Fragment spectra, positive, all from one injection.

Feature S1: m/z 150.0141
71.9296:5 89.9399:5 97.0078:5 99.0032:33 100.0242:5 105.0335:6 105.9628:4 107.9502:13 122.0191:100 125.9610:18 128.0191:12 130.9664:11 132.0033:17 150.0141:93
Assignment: Precursor loses H2O to 132.0033, CO to 122.0191. Retention 44 s.

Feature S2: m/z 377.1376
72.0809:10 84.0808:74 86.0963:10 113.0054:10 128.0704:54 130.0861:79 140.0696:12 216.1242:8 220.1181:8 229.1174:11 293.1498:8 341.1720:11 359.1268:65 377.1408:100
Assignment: Precursor loses H2O to 359.1268. Low-mass fragments fit 130.0861 C6H12NO2+, 128.0704 C6H10NO2+, 86.0963 C5H12N+, 84.0808 C5H10N+, 72.0809 C4H10N+. Commonly read as 84.0808 (lysine or pipecolate immonium), though other structures fit. Ranked ion formulas (unconfirmed): C15H25N2O7S+, score 0.36. Retention 27 s.

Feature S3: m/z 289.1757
60.0448:34[C2H6NO+] 70.0654:24[C4H8N+] 72.0810:37[C4H10N+] 84.0808:42[C5H10N+] 86.0965:94[C5H12N+] 116.0704:24[C5H10NO2+] 126.0915:41[C7H12NO+] 129.1023:42[C6H13N2O+] 143.1178:45[C7H15N2O+] 144.1018:100[C7H14NO2+] 146.1173:31[C7H16NO2+] 154.0863:38[C8H12NO2+] 173.1289:22[C8H17N2O2+] 289.1768:38[precursor]
Assignment: Likely formula C13H24N2O5 ([M+H]+, ion C13H25N2O5+). Likely class: Carboxylic acids and derivatives. Retention 33 s.

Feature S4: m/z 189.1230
55.0547:16[C4H7+] 72.0810:67[C4H10N+] 84.0444:31[C4H6NO+] 84.0808:24[C5H10N+] 100.0756:22[C5H10NO+ (C3H7NO2 lost)] 101.0596:51[C5H9O2+ (C3H8N2O lost)] 102.0548:17[C4H8NO2+ (C4H9NO lost)] 112.0756:15[C6H10NO+ (C2H7NO2 lost)] 118.0861:28[C5H12NO2+ (C3H5NO lost)] 126.0912:28[C7H12NO+ (CH5NO2 lost)] 130.0498:100[C5H8NO3+ (C3H9N lost)] 148.0603:15 154.1225:36 172.1331:40
Assignment: Likely formula C8H16N2O3 ([M+H]+, ion C8H17N2O3+). Retention 21 s.

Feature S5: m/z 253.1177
84.0808:22[C5H10N+] 86.0966:28[C5H12N+] 118.0652:14[C8H8N+] 120.0808:25[C8H10N+] 136.0619:16 136.0758:74[C8H10NO+] 137.0456:41 161.0708:33[C9H9N2O+ (C3H8O3 lost)] 165.0545:52[C9H9O3+ (C3H8N2O lost)] 172.0392:19[C10H6NO2+ (C2H11NO2 lost)] 182.0811:100[C9H12NO3+ (C3H5NO lost)] 207.0755:25[C10H11N2O3+ (C2H6O lost)] 236.1271:27 253.1184:23[precursor]
Assignment: Likely formula C12H16N2O4 ([M+H]+, ion C12H17N2O4+). Retention 28 s.
Possible structures for C12H16N2O4 [M+H]+ (probability): 30% CC(N)C(=O)NC(Cc1ccc(O)cc1)C(=O)O; 9% H-Beta-Ala-Tyr-OH, NCCC(=O)NC(Cc1ccc(O)cc1)C(=O)O; 6% CNCC(=O)NC(Cc1ccc(O)cc1)C(=O)O; 55% other

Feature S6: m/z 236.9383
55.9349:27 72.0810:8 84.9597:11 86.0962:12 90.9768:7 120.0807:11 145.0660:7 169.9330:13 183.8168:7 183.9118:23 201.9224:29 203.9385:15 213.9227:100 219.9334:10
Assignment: Reads as inorganic or metal-containing ion. Retention 70 s.

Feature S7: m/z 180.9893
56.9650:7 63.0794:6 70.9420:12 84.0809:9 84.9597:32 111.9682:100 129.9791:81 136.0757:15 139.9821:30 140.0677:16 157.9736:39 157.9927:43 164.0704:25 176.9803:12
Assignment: Reads as inorganic or metal-containing ion. Retention 55 s.

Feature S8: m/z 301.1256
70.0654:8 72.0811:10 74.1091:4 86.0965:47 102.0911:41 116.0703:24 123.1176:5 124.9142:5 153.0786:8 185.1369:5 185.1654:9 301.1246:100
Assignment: Low-mass fragments fit 116.0703 C5H10NO2+, 102.0911 C5H12NO+, 86.0965 C5H12N+, 72.0811 C4H10N+, 70.0654 C4H8N+. Commonly read as 86.0965 (leucine or isoleucine immonium), 70.0654 (proline immonium), though other structures fit. Retention 42 s.

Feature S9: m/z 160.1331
55.0547:8[C4H7+] 60.0812:25[C3H10N+] 72.0810:6[C4H10N+ (C4H8O2 lost)] 83.0492:6[C5H7O+ (C3H11NO lost)] 101.0597:44[C5H9O2+ (C3H9N lost)] 113.9636:10 117.0289:5 126.0341:5 128.0190:5 131.9742:7 139.0419:19 148.0472:24 149.0462:6 160.1332:100[precursor]
Assignment: Composition C8H18NO2+; not identified further. This scan alone may not settle the call. Retention 18 s.

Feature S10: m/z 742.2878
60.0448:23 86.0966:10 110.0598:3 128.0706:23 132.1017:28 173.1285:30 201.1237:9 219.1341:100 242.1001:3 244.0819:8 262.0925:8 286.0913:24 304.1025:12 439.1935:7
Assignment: Low-mass fragments fit 173.1285 C8H17N2O2+, 132.1017 C6H14NO2+, 128.0706 C6H10NO2+, 86.0966 C5H12N+, 60.0448 C2H6NO+. Ranked ion formulas (unconfirmed): C29H48N3O19+, score 0.17. Retention 38 s.

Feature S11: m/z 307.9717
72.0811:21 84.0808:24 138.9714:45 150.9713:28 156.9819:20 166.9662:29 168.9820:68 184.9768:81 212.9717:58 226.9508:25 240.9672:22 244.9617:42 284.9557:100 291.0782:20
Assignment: Reads as inorganic or metal-containing ion. Retention 30 s.

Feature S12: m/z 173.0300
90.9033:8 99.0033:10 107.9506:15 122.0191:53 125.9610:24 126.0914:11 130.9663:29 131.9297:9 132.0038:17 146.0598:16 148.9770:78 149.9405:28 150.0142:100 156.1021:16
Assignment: Reads as inorganic or metal-containing ion. Retention 77 s.

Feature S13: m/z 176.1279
55.0547:13[C4H7+] 58.0655:15[C3H8N+] 70.0654:8[C4H8N+] 72.0810:7[C4H10N+] 76.0758:14[C3H10NO+] 82.0652:4[C5H8N+ (C3H10O3 lost)] 83.0492:7[C5H7O+ (C3H11NO2 lost)] 101.0596:35[C5H9O2+ (C3H9NO lost)] 112.0757:4[C6H10NO+ (C2H8O2 lost)] 112.1120:20[C7H14N+ (CH2O2 + H2O lost)] 140.1068:55[C8H14NO+ (2 H2O lost)] 158.1175:19[C8H16NO2+ (H2O lost)] 159.0764:3 176.1280:100[precursor]
Assignment: Tentatively 5-(2-hydroxypropylamino)pentanoic acid, CC(O)CNCCCCC(=O)O (C8H17NO3, [M+H]+). Retention 21 s.
Possible structures for C8H17NO3 [M+H]+ (probability): 65% 5-(2-hydroxypropylamino)pentanoic acid, CC(O)CNCCCCC(=O)O; 35% other

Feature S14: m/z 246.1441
69.0701:29[C5H9+] 86.0965:58[C5H12N+] 87.0553:59[C3H7N2O+] 98.0235:18[C4H4NO2+] 100.0757:39[C5H10NO+] 110.0236:21[C5H4NO2+] 118.0862:20[C5H12NO2+] 132.1018:21[C6H14NO2+] 141.1022:75[C7H13N2O+] 166.0863:95[C9H12NO2+ (CH8N2O2 lost)] 187.1077:64[C8H15N2O3+ (C2H5NO lost)] 200.1415:25 212.0917:100 229.1181:45[C10H17N2O4+ (NH3 lost)]
Assignment: Likely formula C10H19N3O4 ([M+H]+, ion C10H20N3O4+). Retention 30 s.
Possible structures for C10H19N3O4 [M+H]+ (probability): 11% Asparaginyl-Isoleucine, CCC(C)C(NC(=O)C(N)CC(N)=O)C(=O)O; 5% Asn-Leu, CC(C)CC(NC(=O)C(N)CC(N)=O)C(=O)O; 84% other

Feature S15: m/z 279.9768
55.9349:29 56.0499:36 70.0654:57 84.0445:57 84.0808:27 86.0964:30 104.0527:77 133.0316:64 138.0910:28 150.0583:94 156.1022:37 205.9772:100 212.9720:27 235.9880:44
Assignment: Precursor loses CO2 to 235.9880, C2H2O3 to 205.9772. Low-mass fragments fit 70.0654 C4H8N+, 56.0499 C3H6N+. Commonly read as 70.0654 (proline immonium), though other structures fit. Retention 28 s.

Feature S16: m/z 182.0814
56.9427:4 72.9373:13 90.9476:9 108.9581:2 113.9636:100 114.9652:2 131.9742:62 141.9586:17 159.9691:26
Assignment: Ion formula probably C9H12NO3+. This spectrum alone may not be enough to confirm it. Some main peaks are unassigned, so the spectrum may be mixed. Retention 46 s.

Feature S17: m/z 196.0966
55.0547:33[C4H7+] 83.0491:14[C5H7O+] 84.0808:34[C5H10N+] 86.0964:23 96.0443:100[C5H6NO+] 101.0597:72[C5H9O2+ (C5H5NO lost)] 120.0803:9[C8H10N+ (C2H4O3 lost)] 121.0647:13[C8H9O+ (C2H5NO2 lost)] 129.1022:19 130.0862:12[C6H12NO2+ (C4H2O lost)] 144.9974:12 151.0613:10 172.9922:20 196.0965:88[precursor]
Assignment: Ion formula probably C10H14NO3+. Retention 25 s.
Possible structures for C10H14NO3 [M]+ (probability): 15% O=C(O)CCCC[n+]1cccc(O)c1 (in silico); 85% other

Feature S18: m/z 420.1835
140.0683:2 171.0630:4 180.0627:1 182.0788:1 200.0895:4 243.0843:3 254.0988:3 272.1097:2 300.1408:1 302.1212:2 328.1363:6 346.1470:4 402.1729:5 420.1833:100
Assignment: Precursor loses H2O to 402.1729. Ranked ion formulas (unconfirmed): C16H31NNaO10+, score 0.85. The first would be C16H31NO10 as [M+Na]+. Assuming C16H31NNaO10+: fragments: 402.1729 C16H29NNaO9+, 346.1470 C13H25NNaO8+, 328.1363 C13H23NNaO7+, 302.1212 C11H21NNaO7+, 300.1408 C12H23NNaO6+, 272.1097 C10H19NNaO6+, 243.0843 C9H16NaO6+, 200.0895 C7H15NNaO4+, 182.0788 C7H13NNaO3+, 180.0627 C7H11NNaO3+, 171.0630 C6H12NaO4+, 140.0683 C5H11NNaO2+. Retention 24 s.

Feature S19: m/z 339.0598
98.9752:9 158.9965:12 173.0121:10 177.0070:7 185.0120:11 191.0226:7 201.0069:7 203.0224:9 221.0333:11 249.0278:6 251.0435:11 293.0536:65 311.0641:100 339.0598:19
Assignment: Reads as metal adduct ion. Retention 17 s.

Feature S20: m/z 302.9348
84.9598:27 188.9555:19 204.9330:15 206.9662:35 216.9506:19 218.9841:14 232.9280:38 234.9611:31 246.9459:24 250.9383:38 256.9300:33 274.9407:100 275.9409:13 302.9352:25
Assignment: Reads as inorganic or metal-containing ion. Retention 14 s.

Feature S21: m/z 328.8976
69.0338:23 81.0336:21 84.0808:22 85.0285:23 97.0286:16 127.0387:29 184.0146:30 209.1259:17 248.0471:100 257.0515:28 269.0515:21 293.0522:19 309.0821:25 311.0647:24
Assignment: Low-mass fragments fit 127.0387 C6H7O3+, 97.0286 C5H5O2+, 85.0285 C4H5O2+, 84.0808 C5H10N+, 81.0336 C5H5O+, 69.0338 C4H5O+. Commonly read as 84.0808 (lysine or pipecolate immonium), though other structures fit. Retention 16 s.

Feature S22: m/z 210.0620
55.0548:16[C4H7+] 70.0655:10[C4H8N+] 72.0811:10 83.0492:10 86.0965:18 94.0652:11 101.0597:29 110.0600:70 146.0600:34 154.0726:19[C5H8N5O+ (C2O2 lost)] 164.0704:9 182.0673:100[C6H8N5O2+ (CO lost)] 192.0651:23 210.0616:58[precursor]
Assignment: Ion formula probably C7H8N5O3+. This spectrum alone may not be enough to confirm it. Retention 31 s.
Possible structures for C7H7N5O3 [M+H]+ (probability): 12% 2-amino-8-methyl-3,5-dihydropteridine-4,6,7-trione, Cn1c(=O)c(=O)[nH]c2c(=O)[nH]c(N)nc21; 5% 2-amino-3-methyl-5,8-dihydropteridine-4,6,7-trione, Cn1c(N)nc2[nH]c(=O)c(=O)[nH]c2c1=O; 83% other

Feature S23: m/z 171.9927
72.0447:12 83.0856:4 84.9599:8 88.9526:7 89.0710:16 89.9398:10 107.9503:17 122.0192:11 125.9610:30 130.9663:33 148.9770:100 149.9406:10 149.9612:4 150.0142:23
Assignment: Reads as inorganic or metal-containing ion. Retention 52 s.

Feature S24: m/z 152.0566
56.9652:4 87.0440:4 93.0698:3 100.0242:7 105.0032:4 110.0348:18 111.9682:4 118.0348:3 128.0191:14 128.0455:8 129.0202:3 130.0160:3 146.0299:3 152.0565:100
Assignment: Composition C5H6N5O+; not identified further. Retention 25 s.

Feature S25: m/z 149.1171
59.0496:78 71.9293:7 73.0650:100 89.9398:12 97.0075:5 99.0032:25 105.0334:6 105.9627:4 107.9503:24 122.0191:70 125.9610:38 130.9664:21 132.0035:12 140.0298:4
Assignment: Likely formula C7H16O3 ([M+H]+, ion C7H17O3+). Retention 81 s.

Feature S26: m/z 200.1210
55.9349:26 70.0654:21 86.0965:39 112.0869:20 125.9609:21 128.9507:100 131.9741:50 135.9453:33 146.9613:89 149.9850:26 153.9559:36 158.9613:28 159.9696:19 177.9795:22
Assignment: Low-mass fragments fit 112.0869 C5H10N3+, 86.0965 C5H12N+, 70.0654 C4H8N+. Commonly read as 86.0965 (leucine or isoleucine immonium), 70.0654 (proline immonium), though other structures fit. Retention 38 s.

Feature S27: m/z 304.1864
70.0655:11[C4H8N+] 72.0811:10[C4H10N+] 84.0808:28[C5H10N+] 86.0964:100[C5H12N+] 116.0707:10[C5H10NO2+] 127.0500:10[C5H7N2O2+] 129.1022:22[C6H13N2O+] 130.0858:8[C6H12NO2+] 142.1226:8[C8H16NO+] 157.1336:14[C8H17N2O+] 172.0713:12[C6H10N3O3+] 180.1017:24[C10H14NO2+] 187.1441:45[C9H19N2O2+] 253.8802:11
Assignment: Likely formula C13H25N3O5 ([M+H]+, ion C13H26N3O5+). Retention 33 s.
Possible structures for C13H25N3O5 [M+H]+ (probability): 10% Leu-Ala-Thr, CC(C)CC(N)C(=O)NC(C)C(=O)NC(C(=O)O)C(C)O; 6% Ile-Thr-Ala, CCC(C)C(N)C(=O)NC(C(=O)NC(C)C(=O)O)C(C)O; 6% Ile-Ala-Thr, CCC(C)C(N)C(=O)NC(C)C(=O)NC(C(=O)O)C(C)O; 6% Thr-Ile-Ala, CCC(C)C(NC(=O)C(N)C(C)O)C(=O)NC(C)C(=O)O; 72% other

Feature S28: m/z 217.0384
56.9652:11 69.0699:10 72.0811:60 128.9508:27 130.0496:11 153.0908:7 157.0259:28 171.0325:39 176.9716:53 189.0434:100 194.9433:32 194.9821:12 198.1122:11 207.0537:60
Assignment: Precursor loses CO to 189.0434, CH2O2 to 171.0325. Low-mass fragments fit 130.0496 C5H8NO3+, 69.0699 C5H9+. Retention 40 s.

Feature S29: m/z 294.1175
84.0444:8[C4H6NO+] 86.0964:9[C5H12N+] 98.0599:6[C5H8NO+] 126.0548:31[C6H8NO2+] 132.1017:7[C6H14NO2+] 138.0548:100[C7H8NO2+] 139.0583:4 144.0654:23[C6H10NO3+] 168.0654:23[C8H10NO3+] 186.0759:18[C8H12NO4+] 230.1385:18 258.1330:15 276.1074:8[C11H18NO7+ (H2O lost)] 276.1431:28
Assignment: Tentatively N-Acetylmuramic Acid, CC(=O)NC1C(O)OC(CO)C(O)C1OC(C)C(=O)O (C11H19NO8, [M+H]+). Likely class: Organooxygen compounds. Retention 22 s.
Possible structures for C11H19NO8 [M+H]+ (probability): 69% N-Acetylmuramic Acid, CC(=O)NC1C(O)OC(CO)C(O)C1OC(C)C(=O)O; 31% other

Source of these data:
Organism or sample type: Rattus norvegicus
Mass spectrometer: maXis
Material: feces
Method: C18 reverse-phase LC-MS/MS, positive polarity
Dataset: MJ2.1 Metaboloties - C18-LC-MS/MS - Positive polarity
